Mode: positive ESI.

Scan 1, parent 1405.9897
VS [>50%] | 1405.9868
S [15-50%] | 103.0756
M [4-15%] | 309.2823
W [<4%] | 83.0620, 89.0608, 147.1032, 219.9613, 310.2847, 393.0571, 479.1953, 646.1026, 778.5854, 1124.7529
Small ions: 103.0756 C5H11O2+, 89.0608 C4H9O2+. Retention time: 587 s.

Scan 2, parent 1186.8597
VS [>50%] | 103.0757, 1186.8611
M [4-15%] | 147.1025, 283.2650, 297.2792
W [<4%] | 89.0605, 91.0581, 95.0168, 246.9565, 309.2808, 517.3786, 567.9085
Small ions: 147.1025 C7H15O3+, 103.0757 C5H11O2+, 89.0605 C4H9O2+. Retention time: 630 s.

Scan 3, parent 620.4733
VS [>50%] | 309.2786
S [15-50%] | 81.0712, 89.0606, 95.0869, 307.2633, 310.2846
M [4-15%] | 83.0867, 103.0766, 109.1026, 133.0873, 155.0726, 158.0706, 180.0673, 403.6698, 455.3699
Small ions: 133.0873 C6H13O3+, 103.0766 C5H11O2+, 89.0606 C4H9O2+. Often a marker: 89.0606 (polyethylene glycol unit); isomers are possible. Retention time: 459 s.

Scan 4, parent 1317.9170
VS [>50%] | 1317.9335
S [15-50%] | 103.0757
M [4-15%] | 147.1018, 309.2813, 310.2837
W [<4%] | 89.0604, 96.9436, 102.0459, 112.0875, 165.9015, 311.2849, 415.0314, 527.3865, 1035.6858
Small ions: 112.0875 C5H10N3+, 103.0757 C5H11O2+, 89.0604 C4H9O2+. Retention time: 606 s.

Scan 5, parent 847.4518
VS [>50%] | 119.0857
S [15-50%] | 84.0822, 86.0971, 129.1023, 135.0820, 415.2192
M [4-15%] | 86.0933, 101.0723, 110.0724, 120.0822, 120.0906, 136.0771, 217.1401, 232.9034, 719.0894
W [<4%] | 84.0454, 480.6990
Small ions: 136.0771 C8H10NO+, 119.0857 C9H11+, 86.0971 C5H12N+. Often a marker: 86.0971 (leucine or isoleucine immonium); isomers are possible. Retention time: 323 s.

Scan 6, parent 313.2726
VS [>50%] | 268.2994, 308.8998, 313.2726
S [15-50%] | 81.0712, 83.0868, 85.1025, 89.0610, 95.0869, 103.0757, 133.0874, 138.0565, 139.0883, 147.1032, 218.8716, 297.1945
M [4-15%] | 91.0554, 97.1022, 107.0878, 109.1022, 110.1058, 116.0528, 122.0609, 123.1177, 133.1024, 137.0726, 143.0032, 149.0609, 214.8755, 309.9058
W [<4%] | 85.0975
Small ions: 123.1177 C9H15+, 109.1022 C8H13+, 103.0757 C5H11O2+, 97.1022 C7H13+, 91.0554 C7H7+. Retention time: 462 s.

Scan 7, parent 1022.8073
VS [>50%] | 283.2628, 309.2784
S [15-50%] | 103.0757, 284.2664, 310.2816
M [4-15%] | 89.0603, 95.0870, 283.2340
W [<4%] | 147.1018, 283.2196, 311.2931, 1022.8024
Small ions: 103.0757 C5H11O2+, 89.0603 C4H9O2+. Retention time: 630 s.

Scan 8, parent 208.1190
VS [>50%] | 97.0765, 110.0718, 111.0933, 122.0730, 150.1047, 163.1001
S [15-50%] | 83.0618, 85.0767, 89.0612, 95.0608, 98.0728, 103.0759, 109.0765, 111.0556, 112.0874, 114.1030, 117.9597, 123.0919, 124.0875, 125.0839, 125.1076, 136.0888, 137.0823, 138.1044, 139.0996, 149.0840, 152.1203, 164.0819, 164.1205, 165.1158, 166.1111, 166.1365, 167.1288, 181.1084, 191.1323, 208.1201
Losses from the precursor: HCN to 181.1084. Small ions: 125.1076 C7H13N2+, 124.0875 C6H10N3+, 123.0919 C7H11N2+, 114.1030 C5H12N3+, 112.0874 C5H10N3+, 111.0556 C5H7N2O+, 110.0718 C5H8N3+, 109.0765 C6H9N2+, 103.0759 C5H11O2+, 97.0765 C5H9N2+, 95.0608 C5H7N2+, 85.0767 C4H9N2+. Often a marker: 110.0718 (histidine immonium); isomers are possible. Retention time: 643 s.

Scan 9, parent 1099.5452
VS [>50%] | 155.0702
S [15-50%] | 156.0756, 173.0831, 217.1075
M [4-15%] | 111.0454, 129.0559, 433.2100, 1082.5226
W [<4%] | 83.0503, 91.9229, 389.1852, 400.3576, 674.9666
Ion formula probably C50H84NO25+. The selected precursor is its M+1 isotope peak. Estimated probability 0.77. Retention time: 355 s.

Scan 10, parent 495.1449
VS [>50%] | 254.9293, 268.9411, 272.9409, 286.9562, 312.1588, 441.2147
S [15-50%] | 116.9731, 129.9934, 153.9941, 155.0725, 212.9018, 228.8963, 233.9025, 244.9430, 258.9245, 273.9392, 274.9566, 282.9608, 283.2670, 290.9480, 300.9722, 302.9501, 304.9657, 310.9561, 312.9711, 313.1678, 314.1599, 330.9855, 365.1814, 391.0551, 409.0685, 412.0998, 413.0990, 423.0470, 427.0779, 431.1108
No annotation. Retention time: 493 s.

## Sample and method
Source: Homo sapiens
Instrument: Q Exactive
Study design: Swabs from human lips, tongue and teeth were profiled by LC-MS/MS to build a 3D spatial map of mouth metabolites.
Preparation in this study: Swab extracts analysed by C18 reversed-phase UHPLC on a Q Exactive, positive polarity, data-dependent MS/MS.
Material: mouth swab
Method: C18 RP-UHPLC, Q Exactive, positive mode
Dataset: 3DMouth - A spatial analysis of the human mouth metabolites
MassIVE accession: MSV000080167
